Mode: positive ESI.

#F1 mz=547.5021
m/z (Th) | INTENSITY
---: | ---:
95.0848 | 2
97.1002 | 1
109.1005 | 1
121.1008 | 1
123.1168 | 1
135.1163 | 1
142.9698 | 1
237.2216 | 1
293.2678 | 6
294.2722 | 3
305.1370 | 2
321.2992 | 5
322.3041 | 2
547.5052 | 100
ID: Best ion formula, uncertain: C34H68NaO3+. Another ion of the same compound would help confirm this. Elutes at 65.8 min.

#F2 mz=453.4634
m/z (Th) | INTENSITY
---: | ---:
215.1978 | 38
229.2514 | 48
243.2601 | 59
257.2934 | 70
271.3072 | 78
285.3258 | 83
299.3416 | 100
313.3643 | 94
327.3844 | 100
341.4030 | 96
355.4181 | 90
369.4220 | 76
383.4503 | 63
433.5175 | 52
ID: Best ion formula, uncertain: C30H61O2+. Much of the strong signal is not assigned to this ion. Elutes at 65.9 min.

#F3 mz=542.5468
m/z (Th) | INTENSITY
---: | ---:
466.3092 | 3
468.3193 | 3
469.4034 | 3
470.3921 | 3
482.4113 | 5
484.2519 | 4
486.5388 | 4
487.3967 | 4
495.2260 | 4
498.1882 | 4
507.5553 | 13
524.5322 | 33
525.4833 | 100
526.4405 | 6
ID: Best ion formula, uncertain: C34H72NO3+. This scan alone may not settle the call. Elutes at 65.9 min.

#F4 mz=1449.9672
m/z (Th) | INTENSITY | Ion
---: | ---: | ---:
95.0850 | 5 | C7H11+
121.1008 | 3 | 
135.1165 | 3 | 
176.9919 | 5 | C3H7NaO5P+
195.0024 | 3 | 
256.9580 | 13 | C3H8NaO8P2+
265.2519 | 5 | C18H33O+
274.9683 | 100 | C3H10NaO9P2+
573.4862 | 5 | 
575.5019 | 42 | 
576.5051 | 7 | 
601.5175 | 40 | 
602.5209 | 7 | 
603.5321 | 5 | 
ID: Best ion formula, uncertain: C79H144NaO17P2+. (p = 0.64). Elutes at 65.9 min.

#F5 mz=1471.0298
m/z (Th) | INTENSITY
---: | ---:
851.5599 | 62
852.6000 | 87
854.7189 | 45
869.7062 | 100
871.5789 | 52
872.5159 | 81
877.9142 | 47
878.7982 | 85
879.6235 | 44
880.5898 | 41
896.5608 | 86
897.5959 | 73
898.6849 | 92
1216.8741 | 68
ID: Best ion formula, uncertain: C81H150NO17P2+. Much of the strong signal is not assigned to this ion. Elutes at 66.0 min.

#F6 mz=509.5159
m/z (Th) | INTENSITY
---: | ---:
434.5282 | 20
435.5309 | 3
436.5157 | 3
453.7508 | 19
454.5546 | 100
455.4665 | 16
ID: Likely inorganic or metal-containing ion. This scan alone may not settle the call. (p = 0.78). Elutes at 66.0 min.

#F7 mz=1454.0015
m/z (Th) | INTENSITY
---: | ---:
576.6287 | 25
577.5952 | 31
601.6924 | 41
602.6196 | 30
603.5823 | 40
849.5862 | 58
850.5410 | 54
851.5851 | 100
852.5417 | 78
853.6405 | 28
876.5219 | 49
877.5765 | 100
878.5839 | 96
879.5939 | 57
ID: Best ion formula, uncertain: C81H147O17P2+. Another ion of the same compound would help confirm this. Much of the strong signal is not assigned to this ion. Elutes at 66.2 min.

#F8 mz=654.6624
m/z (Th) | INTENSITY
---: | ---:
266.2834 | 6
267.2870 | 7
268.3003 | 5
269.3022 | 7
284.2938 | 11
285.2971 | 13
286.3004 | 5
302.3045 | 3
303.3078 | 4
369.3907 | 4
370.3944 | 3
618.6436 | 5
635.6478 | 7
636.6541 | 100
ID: Best ion formula, uncertain: C42H86NO3+. The selected precursor is its M+2 isotope peak. Elutes at 66.2 min.

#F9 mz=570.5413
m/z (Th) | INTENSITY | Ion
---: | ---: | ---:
97.1002 | 6 | C7H13+
100.1117 | 6 | 
103.0746 | 11 | C5H11O2+
121.0991 | 5 | 
133.0846 | 6 | 
149.1320 | 7 | C11H17+
157.1218 | 100 | C9H17O2+
246.1852 | 7 | 
248.2007 | 15 | C16H26NO+
271.9601 | 5 | 
300.3240 | 12 | C19H42NO+
397.4030 | 23 | C26H53O2+
428.7910 | 6 | 
451.4491 | 67 | C30H59O2+
ID: Ion C35H72NO4+, likely [M+NH4]+ of C35H68O4; structure open. (p = 0.70). Elutes at 66.3 min.

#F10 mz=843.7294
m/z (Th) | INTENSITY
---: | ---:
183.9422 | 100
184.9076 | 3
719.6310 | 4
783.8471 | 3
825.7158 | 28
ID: Best ion formula, uncertain: C49H100N2O6P+. This scan alone may not settle the call. Much of the strong signal is not assigned to this ion. Elutes at 66.3 min.

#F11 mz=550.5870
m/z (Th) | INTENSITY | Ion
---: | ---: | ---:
242.2474 | 16 | C15H32NO+
243.2509 | 1 | 
256.2632 | 1 | C16H34NO+
270.2786 | 2 | C17H36NO+
284.2943 | 5 | C18H38NO+
294.3151 | 11 | C20H40N+
296.3307 | 10 | C20H42N+
297.3337 | 1 | 
298.3098 | 2 | C19H40NO+
300.3254 | 1 | C19H42NO+
326.3411 | 2 | C21H44NO+
532.5807 | 7 | C37H74N+ (H2O lost)
533.5834 | 1 | 
550.5892 | 100 | C37H76NO+ precursor
ID: Best ion formula, uncertain: C37H76NO+. This scan alone may not settle the call. (p = 0.67). Elutes at 66.3 min.

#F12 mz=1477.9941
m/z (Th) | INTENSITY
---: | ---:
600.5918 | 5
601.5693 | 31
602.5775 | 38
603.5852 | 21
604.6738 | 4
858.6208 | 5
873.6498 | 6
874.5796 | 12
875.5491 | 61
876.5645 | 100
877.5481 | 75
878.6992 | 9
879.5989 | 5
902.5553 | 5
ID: Best ion formula, uncertain: C81H148NaO17P2+. This scan alone may not settle the call. Much of the strong signal is not assigned to this ion. Elutes at 66.5 min.

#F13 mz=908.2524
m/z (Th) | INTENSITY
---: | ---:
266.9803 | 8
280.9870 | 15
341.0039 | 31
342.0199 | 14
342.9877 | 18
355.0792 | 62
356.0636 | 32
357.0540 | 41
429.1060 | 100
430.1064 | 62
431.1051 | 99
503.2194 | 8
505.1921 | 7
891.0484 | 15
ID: Likely siloxane background ion. This scan alone may not settle the call. (p = 0.93). Elutes at 66.6 min.

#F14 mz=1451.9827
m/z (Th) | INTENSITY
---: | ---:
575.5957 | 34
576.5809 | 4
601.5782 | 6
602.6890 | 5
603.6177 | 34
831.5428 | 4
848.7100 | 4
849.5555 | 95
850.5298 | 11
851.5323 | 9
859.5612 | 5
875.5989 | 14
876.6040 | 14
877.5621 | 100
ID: Best ion formula, uncertain: C79H146NaO17P2+. This scan alone may not settle the call. Much of the strong signal is not assigned to this ion. Elutes at 66.6 min.

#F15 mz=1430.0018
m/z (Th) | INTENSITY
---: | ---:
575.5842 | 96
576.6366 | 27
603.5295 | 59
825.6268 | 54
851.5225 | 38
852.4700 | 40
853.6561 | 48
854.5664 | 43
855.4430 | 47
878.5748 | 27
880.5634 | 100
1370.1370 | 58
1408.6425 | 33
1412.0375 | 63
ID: Best ion formula, uncertain: C79H147O17P2+. Another ion of the same compound would help confirm this. Much of the strong signal is not assigned to this ion. Elutes at 66.6 min.

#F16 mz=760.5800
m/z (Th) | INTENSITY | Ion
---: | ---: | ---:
184.0226 | 100 | C7H6NO5+
524.6899 | 53 | 
619.7795 | 2 | 
741.9297 | 3 | 
742.8193 | 4 | 
ID: A weak lead: PC 34:1, C42H82NO8P, [M+H]+. This scan alone may not settle the call. (p = 0.67). Elutes at 66.7 min.

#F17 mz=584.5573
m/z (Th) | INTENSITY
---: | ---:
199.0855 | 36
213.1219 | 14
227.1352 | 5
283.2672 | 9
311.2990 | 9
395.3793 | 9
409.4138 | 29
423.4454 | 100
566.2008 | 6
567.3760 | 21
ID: Best ion formula, uncertain: C36H74NO4+. This scan alone may not settle the call. Elutes at 66.7 min.

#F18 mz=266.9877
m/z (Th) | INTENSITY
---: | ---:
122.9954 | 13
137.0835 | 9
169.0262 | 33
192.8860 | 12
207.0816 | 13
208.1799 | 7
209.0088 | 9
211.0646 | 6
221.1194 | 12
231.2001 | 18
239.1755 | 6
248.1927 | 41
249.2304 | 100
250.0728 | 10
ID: Likely inorganic or metal-containing ion. This scan alone may not settle the call. (p = 0.78). Elutes at 66.7 min.

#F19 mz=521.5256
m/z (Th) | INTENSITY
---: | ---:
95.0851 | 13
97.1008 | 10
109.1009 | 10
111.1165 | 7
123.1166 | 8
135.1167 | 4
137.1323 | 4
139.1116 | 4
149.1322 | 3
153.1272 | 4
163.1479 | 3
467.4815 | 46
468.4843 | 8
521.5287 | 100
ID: Likely inorganic or metal-containing ion. This scan alone may not settle the call. (p = 0.78). Elutes at 66.8 min.

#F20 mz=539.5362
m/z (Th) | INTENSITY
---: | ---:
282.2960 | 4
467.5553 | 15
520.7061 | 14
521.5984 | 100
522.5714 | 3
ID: Likely inorganic or metal-containing ion. (p = 0.65). Elutes at 66.8 min.

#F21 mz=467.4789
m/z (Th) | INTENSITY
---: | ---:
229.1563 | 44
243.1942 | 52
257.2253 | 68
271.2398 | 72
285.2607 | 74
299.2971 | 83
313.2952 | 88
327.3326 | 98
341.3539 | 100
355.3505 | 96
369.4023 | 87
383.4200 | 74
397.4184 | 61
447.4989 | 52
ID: Best ion formula, uncertain: C31H63O2+. This scan alone may not settle the call. Much of the strong signal is not assigned to this ion. Elutes at 66.8 min.

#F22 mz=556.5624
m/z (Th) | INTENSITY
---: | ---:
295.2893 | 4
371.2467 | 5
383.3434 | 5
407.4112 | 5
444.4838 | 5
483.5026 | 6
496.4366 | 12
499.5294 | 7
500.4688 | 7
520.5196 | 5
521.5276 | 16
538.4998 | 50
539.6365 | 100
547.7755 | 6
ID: Best ion formula, uncertain: C35H74NO3+. Elutes at 66.8 min.

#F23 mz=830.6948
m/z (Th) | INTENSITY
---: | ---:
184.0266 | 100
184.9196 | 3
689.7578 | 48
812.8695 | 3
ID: Best ion formula, uncertain: C48H97NO7P+. This scan alone may not settle the call. Elutes at 67.0 min.

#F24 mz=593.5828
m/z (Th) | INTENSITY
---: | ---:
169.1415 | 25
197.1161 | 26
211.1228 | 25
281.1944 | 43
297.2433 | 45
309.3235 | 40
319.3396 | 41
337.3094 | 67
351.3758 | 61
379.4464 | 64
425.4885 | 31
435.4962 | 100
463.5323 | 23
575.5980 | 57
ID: Best ion formula, uncertain: C39H77O3+. This scan alone may not settle the call. Elutes at 67.0 min.

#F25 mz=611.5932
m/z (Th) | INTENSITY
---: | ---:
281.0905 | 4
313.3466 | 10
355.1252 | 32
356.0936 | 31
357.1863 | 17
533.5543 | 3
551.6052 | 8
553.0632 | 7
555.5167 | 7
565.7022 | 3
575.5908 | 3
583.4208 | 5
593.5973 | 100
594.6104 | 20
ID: Best ion formula, uncertain: C39H79O4+. This scan alone may not settle the call. Elutes at 67.0 min.

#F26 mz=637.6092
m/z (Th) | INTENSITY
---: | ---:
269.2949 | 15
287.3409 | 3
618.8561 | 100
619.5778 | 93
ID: Likely inorganic or metal-containing ion. (p = 0.65). Elutes at 67.0 min.

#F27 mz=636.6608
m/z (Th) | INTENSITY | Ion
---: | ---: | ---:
97.1007 | 2 | 
268.2993 | 100 | C18H38N+
269.3025 | 12 | 
286.3099 | 18 | C18H40NO+
287.3134 | 2 | 
296.3307 | 2 | 
368.3881 | 33 | C24H50NO+
369.3911 | 6 | 
618.6531 | 50 | C42H84NO+ (H2O lost)
619.6565 | 17 | 
ID: Tentatively N-[(2S,3R)-3-hydroxyoctadecan-2-yl]tetracosanamide, CCCCCCCCCCCCCCCCCCCCCCCC(=O)NC(C)C(O)CCCCCCCCCCCCCCC or a related isomer (C42H85NO2, [M+H]+). (p = 0.52). Elutes at 67.1 min.
Structure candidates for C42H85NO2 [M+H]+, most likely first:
- N-[(2S,3R)-3-hydroxyoctadecan-2-yl]tetracosanamide, CCCCCCCCCCCCCCCCCCCCCCCC(=O)NC(C)C(O)CCCCCCCCCCCCCCC (0.52)
- N-(1-hydroxyoctadecan-2-yl)tetracosanamide, CCCCCCCCCCCCCCCCCCCCCCCC(=O)NC(CO)CCCCCCCCCCCCCCCC (0.05)
- something else (0.43)

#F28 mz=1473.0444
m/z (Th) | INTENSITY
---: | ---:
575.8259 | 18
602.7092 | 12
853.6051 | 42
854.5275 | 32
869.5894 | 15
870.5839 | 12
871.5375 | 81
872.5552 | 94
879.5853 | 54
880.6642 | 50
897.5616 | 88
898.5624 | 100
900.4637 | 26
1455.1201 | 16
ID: Best ion formula, uncertain: C81H152NO17P2+. Much of the strong signal is not assigned to this ion. Elutes at 67.1 min.

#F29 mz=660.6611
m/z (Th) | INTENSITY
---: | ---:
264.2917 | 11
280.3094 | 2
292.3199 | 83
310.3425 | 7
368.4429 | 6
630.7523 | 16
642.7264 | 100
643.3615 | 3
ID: The ion is C44H86NO2+. This scan alone may not settle the call. Much of the strong signal is not assigned to this ion. Elutes at 67.1 min.

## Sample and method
Species: Homo sapiens
Acquired on: LTQ Orbitrap Velos
Time: 24 hours
Treatment: MERS-CoV delta16 mutant infection
Material: Calu-3 2B4 cells
Method: lipidomics, positive mode
Study: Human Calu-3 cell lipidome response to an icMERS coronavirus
